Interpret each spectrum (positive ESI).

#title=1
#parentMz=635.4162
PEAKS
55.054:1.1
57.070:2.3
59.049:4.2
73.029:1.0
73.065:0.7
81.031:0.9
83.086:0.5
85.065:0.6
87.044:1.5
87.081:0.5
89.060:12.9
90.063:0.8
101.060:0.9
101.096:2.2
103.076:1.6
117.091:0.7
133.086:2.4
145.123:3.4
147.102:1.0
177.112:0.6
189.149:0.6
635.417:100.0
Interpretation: Ranked ion formulas (unconfirmed): C36H59O9+ (93% of fragment height). If right, neutral C36H58O9, [M+H]+. Under C36H59O9+: assigned ions: 189.149 C10H21O3+, 147.102 C7H15O3+, 145.123 C8H17O2+, 117.091 C6H13O2+, 103.076 C5H11O2+, 101.096 C6H13O+, 101.060 C5H9O2+, 87.081 C5H11O+, 87.044 C4H7O2+, 85.065 C5H9O+, 83.086 C6H11+, 73.065 C4H9O+, 73.029 C3H5O2+, 59.049 C3H7O+, 57.070 C4H9+, 55.054 C4H7+. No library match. Retention 19.9 min.

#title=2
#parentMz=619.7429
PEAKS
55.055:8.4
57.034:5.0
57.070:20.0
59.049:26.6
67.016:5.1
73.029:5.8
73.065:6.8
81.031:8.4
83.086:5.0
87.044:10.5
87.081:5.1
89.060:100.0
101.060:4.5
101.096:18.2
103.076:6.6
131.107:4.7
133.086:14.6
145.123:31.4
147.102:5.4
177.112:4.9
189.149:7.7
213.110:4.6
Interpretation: Small ions: 145.123 C8H17O2+, 133.086 C6H13O3+, 103.076 C5H11O2+, 101.096 C6H13O+, 89.060 C4H9O2+, 87.081 C5H11O+, 87.044 C4H7O2+, 83.086 C6H11+, 73.065 C4H9O+, 73.029 C3H5O2+, 59.049 C3H7O+, 57.070 C4H9+, 55.055 C4H7+. Possible markers: 89.060 (polyethylene glycol unit). No confident formula. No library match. Retention 20.0 min.

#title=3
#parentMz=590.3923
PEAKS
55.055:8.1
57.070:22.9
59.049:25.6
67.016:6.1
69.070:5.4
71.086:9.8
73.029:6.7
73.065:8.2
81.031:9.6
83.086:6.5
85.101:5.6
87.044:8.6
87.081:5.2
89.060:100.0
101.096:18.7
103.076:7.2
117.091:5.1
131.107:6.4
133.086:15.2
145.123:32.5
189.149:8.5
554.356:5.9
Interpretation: Small ions: 145.123 C8H17O2+, 133.086 C6H13O3+, 103.076 C5H11O2+, 101.096 C6H13O+, 89.060 C4H9O2+, 87.081 C5H11O+, 87.044 C4H7O2+, 85.101 C6H13+, 83.086 C6H11+, 73.065 C4H9O+, 73.029 C3H5O2+, 71.086 C5H11+, 69.070 C5H9+, 59.049 C3H7O+, 57.070 C4H9+, 55.055 C4H7+. Possible markers: 133.086 (polyethylene glycol unit), 89.060 (polyethylene glycol unit). Ranked ion formulas (unconfirmed): C30H56NO10+ (89% of fragment height). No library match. Retention 20.0 min.

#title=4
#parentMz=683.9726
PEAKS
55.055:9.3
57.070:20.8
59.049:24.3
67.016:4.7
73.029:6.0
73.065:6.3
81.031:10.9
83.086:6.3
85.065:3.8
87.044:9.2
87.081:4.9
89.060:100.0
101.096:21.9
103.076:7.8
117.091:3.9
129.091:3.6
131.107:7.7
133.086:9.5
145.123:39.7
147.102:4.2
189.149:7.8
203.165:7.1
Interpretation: Small ions: 145.123 C8H17O2+, 133.086 C6H13O3+, 131.107 C7H15O2+, 103.076 C5H11O2+, 101.096 C6H13O+, 89.060 C4H9O2+, 87.044 C4H7O2+, 83.086 C6H11+, 73.065 C4H9O+, 73.029 C3H5O2+, 59.049 C3H7O+, 57.070 C4H9+, 55.055 C4H7+. Possible markers: 89.060 (polyethylene glycol unit). No confident formula. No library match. Retention 20.1 min.

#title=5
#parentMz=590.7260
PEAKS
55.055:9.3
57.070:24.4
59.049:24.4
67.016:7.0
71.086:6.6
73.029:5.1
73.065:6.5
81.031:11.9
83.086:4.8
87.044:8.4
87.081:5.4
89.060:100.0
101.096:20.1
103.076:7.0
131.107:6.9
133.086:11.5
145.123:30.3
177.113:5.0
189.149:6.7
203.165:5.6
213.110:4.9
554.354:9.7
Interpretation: Small ions: 145.123 C8H17O2+, 133.086 C6H13O3+, 131.107 C7H15O2+, 103.076 C5H11O2+, 101.096 C6H13O+, 89.060 C4H9O2+, 87.081 C5H11O+, 87.044 C4H7O2+, 73.065 C4H9O+, 73.029 C3H5O2+, 71.086 C5H11+, 59.049 C3H7O+, 57.070 C4H9+, 55.055 C4H7+. Possible markers: 89.060 (polyethylene glycol unit). No confident formula. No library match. Retention 20.1 min.

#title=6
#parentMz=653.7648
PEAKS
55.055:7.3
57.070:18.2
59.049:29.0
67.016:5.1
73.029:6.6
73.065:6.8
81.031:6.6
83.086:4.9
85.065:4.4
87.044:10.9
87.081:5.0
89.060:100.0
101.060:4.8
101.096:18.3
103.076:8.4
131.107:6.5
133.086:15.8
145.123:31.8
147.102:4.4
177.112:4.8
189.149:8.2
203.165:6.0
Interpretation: Small ions: 145.123 C8H17O2+, 133.086 C6H13O3+, 131.107 C7H15O2+, 103.076 C5H11O2+, 101.096 C6H13O+, 89.060 C4H9O2+, 87.081 C5H11O+, 87.044 C4H7O2+, 73.065 C4H9O+, 73.029 C3H5O2+, 59.049 C3H7O+, 57.070 C4H9+, 55.055 C4H7+. Possible markers: 133.086 (polyethylene glycol unit), 89.060 (polyethylene glycol unit). No confident formula. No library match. Retention 20.1 min.

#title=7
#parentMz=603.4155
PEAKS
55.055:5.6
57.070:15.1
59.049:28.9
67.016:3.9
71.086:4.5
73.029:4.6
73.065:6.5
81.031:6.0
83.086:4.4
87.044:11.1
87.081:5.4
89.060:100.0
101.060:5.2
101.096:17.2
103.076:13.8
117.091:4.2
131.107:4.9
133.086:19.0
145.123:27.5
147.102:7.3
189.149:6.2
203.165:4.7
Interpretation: Small ions: 145.123 C8H17O2+, 133.086 C6H13O3+, 103.076 C5H11O2+, 101.096 C6H13O+, 101.060 C5H9O2+, 89.060 C4H9O2+, 87.081 C5H11O+, 87.044 C4H7O2+, 73.065 C4H9O+, 59.049 C3H7O+, 57.070 C4H9+, 55.055 C4H7+. Possible markers: 133.086 (polyethylene glycol unit), 89.060 (polyethylene glycol unit). No confident formula. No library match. Retention 20.1 min.

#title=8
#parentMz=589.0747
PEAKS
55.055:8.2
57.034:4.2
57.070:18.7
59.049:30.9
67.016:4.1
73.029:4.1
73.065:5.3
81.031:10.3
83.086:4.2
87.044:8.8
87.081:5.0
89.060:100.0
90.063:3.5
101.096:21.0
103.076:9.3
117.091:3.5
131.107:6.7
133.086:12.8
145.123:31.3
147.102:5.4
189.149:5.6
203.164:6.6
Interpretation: Small ions: 147.102 C7H15O3+, 145.123 C8H17O2+, 133.086 C6H13O3+, 131.107 C7H15O2+, 103.076 C5H11O2+, 101.096 C6H13O+, 89.060 C4H9O2+, 87.044 C4H7O2+, 73.065 C4H9O+, 59.049 C3H7O+, 57.070 C4H9+, 55.055 C4H7+. Possible markers: 89.060 (polyethylene glycol unit). No confident formula. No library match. Retention 20.1 min.

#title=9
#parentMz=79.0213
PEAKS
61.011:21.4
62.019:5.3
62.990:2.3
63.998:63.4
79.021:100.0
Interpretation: Dimethyl sulfoxide, C[S+](C)[O-]; C2H6OS, [M+H]+. No standard was run. Retention 20.1 min.
Fragment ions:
  79.021 C2H7OS+ (precursor)
  61.011 C2H5S+
Chance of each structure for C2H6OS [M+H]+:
  Dimethyl sulfoxide, C[S+](C)[O-] (90%)
  other (10%)

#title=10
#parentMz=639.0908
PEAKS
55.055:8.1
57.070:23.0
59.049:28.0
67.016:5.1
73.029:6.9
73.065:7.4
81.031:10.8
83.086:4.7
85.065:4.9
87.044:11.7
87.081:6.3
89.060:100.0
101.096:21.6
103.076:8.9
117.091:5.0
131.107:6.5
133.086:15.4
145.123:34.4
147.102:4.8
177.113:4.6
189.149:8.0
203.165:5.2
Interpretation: Small ions: 145.123 C8H17O2+, 133.086 C6H13O3+, 131.107 C7H15O2+, 103.076 C5H11O2+, 101.096 C6H13O+, 89.060 C4H9O2+, 87.081 C5H11O+, 87.044 C4H7O2+, 73.065 C4H9O+, 73.029 C3H5O2+, 59.049 C3H7O+, 57.070 C4H9+, 55.055 C4H7+. Possible markers: 133.086 (polyethylene glycol unit), 89.060 (polyethylene glycol unit). No confident formula. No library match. Retention 20.1 min.

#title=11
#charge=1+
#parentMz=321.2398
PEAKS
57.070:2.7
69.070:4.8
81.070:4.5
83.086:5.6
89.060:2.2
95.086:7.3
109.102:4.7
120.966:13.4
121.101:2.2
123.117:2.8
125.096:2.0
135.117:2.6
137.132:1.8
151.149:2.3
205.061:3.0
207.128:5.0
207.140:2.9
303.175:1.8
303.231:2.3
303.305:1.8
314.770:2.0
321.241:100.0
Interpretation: Tentative composition C18H34NaO3+. Retention 20.1 min.
Fragment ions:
  321.241 C18H34NaO3+ (precursor)
  303.231 C18H32NaO2+
  151.149 C11H19+
  137.132 C10H17+
  135.117 C10H15+
  125.096 C8H13O+
  123.117 C9H15+
  121.101 C9H13+
  109.102 C8H13+
  95.086 C7H11+
  83.086 C6H11+
  81.070 C6H9+
  69.070 C5H9+
  57.070 C4H9+

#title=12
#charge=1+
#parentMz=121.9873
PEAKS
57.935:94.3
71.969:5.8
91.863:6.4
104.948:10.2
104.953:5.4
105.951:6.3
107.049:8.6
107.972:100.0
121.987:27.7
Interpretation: Reads as inorganic or metal-containing ion. Retention 20.1 min.

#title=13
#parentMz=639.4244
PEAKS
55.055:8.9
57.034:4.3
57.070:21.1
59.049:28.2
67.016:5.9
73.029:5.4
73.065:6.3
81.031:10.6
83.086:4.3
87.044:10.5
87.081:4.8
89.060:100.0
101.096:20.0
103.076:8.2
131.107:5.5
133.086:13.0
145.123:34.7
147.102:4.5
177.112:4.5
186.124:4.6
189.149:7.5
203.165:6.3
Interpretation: Small ions: 145.123 C8H17O2+, 133.086 C6H13O3+, 131.107 C7H15O2+, 103.076 C5H11O2+, 101.096 C6H13O+, 89.060 C4H9O2+, 87.044 C4H7O2+, 73.065 C4H9O+, 73.029 C3H5O2+, 59.049 C3H7O+, 57.070 C4H9+, 55.055 C4H7+. Possible markers: 89.060 (polyethylene glycol unit). No confident formula. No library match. Retention 20.2 min.

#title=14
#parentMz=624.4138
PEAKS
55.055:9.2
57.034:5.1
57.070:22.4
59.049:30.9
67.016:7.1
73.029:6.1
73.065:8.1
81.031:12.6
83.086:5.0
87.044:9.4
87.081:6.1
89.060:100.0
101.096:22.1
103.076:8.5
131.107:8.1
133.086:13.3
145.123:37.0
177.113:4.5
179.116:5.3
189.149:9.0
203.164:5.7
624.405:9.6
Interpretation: Small ions: 145.123 C8H17O2+, 131.107 C7H15O2+, 103.076 C5H11O2+, 101.096 C6H13O+, 89.060 C4H9O2+, 87.081 C5H11O+, 87.044 C4H7O2+, 73.065 C4H9O+, 73.029 C3H5O2+, 59.049 C3H7O+, 57.070 C4H9+, 57.034 C3H5O+, 55.055 C4H7+. Possible markers: 89.060 (polyethylene glycol unit). Ranked ion formulas (unconfirmed): C34H58NO9+ (91% of fragment height). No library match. Retention 20.2 min.

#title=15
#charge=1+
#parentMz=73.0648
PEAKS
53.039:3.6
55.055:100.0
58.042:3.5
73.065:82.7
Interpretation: C4H9O+; most likely C4H8O as [M+H]+. No structure assigned. Likely class: Organooxygen compounds. Retention 20.2 min.
Fragment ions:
  73.065 C4H9O+ (precursor)
  55.055 C4H7+
Chance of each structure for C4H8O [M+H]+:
  Butanone, CCC(C)=O (47%)
  2-methylpropanal, CC(C)C=O (11%)
  other (42%)

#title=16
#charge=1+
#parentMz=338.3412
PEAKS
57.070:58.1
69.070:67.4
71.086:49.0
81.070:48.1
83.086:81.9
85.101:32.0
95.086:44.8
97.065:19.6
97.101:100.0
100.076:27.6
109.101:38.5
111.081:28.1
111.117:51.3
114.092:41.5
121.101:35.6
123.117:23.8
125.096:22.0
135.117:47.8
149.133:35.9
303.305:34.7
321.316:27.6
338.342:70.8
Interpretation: C22H44NO+; most likely C22H43NO as [M+H]+. No structure assigned. Likely class: Fatty Acyls. Retention 20.2 min.
Fragment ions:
  338.342 C22H44NO+ (precursor)
  321.316 C22H41O+
  303.305 C22H39+
  149.133 C11H17+
  135.117 C10H15+
  125.096 C8H13O+
  123.117 C9H15+
  121.101 C9H13+
  114.092 C6H12NO+
  111.117 C8H15+
  111.081 C7H11O+
  109.101 C8H13+
  100.076 C5H10NO+
  97.101 C7H13+
  97.065 C6H9O+
  95.086 C7H11+
  85.101 C6H13+
  83.086 C6H11+
  81.070 C6H9+
  71.086 C5H11+
  69.070 C5H9+
  57.070 C4H9+

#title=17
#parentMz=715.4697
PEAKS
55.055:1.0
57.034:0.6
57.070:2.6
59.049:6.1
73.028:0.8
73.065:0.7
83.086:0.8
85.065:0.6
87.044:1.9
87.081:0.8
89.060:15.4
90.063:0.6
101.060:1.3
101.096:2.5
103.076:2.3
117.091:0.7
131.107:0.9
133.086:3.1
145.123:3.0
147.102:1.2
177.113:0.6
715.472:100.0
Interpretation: Small ions: 145.123 C8H17O2+, 133.086 C6H13O3+, 131.107 C7H15O2+, 103.076 C5H11O2+, 101.096 C6H13O+, 101.060 C5H9O2+, 89.060 C4H9O2+, 87.081 C5H11O+, 87.044 C4H7O2+, 73.028 C3H5O2+, 59.049 C3H7O+, 57.070 C4H9+, 55.055 C4H7+. Possible markers: 133.086 (polyethylene glycol unit), 89.060 (polyethylene glycol unit). No confident formula. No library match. Retention 20.2 min.

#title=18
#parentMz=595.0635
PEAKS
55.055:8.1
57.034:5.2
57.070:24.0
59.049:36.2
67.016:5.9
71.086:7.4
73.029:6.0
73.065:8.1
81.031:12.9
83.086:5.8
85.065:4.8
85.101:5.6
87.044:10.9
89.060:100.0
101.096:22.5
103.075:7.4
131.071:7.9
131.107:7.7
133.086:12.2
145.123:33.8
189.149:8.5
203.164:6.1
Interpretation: Ranked ion formulas (unconfirmed): C17H23O23+ (92% of fragment height). Under C17H23O23+: main product ions: 145.123 C8H17O2+, 133.086 C6H13O3+, 131.107 C7H15O2+, 131.071 C6H11O3+, 103.075 C5H11O2+, 101.096 C6H13O+, 89.060 C4H9O2+, 87.044 C4H7O2+, 85.101 C6H13+, 85.065 C5H9O+, 83.086 C6H11+, 73.065 C4H9O+, 73.029 C3H5O2+, 71.086 C5H11+, 59.049 C3H7O+, 57.070 C4H9+, 57.034 C3H5O+, 55.055 C4H7+. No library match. Retention 20.2 min.

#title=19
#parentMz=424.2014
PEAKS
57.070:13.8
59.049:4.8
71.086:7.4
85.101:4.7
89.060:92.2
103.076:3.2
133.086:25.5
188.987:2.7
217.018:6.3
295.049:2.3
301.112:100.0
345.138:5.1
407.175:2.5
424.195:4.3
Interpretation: C20H36Cl2NO4+; most likely C20H32Cl2O4 as [M+NH4]+. No structure assigned. Retention 20.3 min.
Fragment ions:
  345.138 C18H27Cl2O2+
  217.018 C10H11Cl2O+
  85.101 C6H13+
  71.086 C5H11+
  59.049 C3H7O+
  57.070 C4H9+
Chance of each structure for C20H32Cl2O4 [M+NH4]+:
  CC(C)(C)CC(C)(C)c1cc(Cl)c(OCCOCCOCCO)c(Cl)c1 (in silico) (15%)
  CCCCCCCCc1cc(Cl)c(OCCOCCOCCO)c(Cl)c1 (in silico) (3%)
  other (82%)

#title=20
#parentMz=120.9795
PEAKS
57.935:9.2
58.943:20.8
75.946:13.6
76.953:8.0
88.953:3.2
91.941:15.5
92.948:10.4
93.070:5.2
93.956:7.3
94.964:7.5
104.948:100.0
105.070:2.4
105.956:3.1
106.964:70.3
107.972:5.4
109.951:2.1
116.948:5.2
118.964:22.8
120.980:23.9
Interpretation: Reads as inorganic or metal-containing ion. Retention 20.3 min.

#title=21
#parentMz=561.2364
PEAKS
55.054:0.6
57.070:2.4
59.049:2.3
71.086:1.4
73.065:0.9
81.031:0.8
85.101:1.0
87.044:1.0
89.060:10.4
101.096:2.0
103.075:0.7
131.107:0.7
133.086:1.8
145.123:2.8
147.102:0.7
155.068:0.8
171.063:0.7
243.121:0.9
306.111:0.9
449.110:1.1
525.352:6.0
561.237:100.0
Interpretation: Small ions: 147.102 C7H15O3+, 145.123 C8H17O2+, 133.086 C6H13O3+, 101.096 C6H13O+, 89.060 C4H9O2+, 87.044 C4H7O2+, 85.101 C6H13+, 71.086 C5H11+, 59.049 C3H7O+, 57.070 C4H9+, 55.054 C4H7+. Possible markers: 133.086 (polyethylene glycol unit), 89.060 (polyethylene glycol unit). No confident formula. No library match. Retention 20.3 min.

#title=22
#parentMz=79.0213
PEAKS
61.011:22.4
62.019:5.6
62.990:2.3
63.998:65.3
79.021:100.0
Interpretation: Dimethyl sulfoxide, C[S+](C)[O-]; C2H6OS, [M+H]+. No standard was run. Retention 20.3 min.
Fragment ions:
  79.021 C2H7OS+ (precursor)
  61.011 C2H5S+
Chance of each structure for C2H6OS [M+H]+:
  Dimethyl sulfoxide, C[S+](C)[O-] (90%)
  other (10%)

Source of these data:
Instrument: Q Exactive HF
Setting: river, Luxembourg monitoring
Extract: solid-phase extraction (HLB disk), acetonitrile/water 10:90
Method: LC-HRMS Q Exactive HF, positive mode
Material: river surface water
Project: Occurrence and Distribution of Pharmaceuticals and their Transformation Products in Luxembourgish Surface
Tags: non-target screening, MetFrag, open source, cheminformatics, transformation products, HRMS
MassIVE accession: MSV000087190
